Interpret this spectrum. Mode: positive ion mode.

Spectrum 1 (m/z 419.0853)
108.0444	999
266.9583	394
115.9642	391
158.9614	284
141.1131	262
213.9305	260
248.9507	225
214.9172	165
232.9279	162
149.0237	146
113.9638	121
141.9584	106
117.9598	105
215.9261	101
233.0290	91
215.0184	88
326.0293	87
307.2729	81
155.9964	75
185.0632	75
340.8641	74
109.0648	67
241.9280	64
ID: Likely inorganic or metal-containing ion. Estimated probability 0.80. Observed at 878 s.

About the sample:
The study covers: Bacteria, Fungi
MS platform: Q Exactive Plus
Preparation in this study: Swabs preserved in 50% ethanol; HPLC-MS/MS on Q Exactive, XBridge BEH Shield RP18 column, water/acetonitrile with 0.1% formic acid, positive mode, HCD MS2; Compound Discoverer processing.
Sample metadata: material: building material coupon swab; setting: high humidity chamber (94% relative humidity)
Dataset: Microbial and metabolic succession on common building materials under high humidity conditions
Tags: metabolomics, built environment
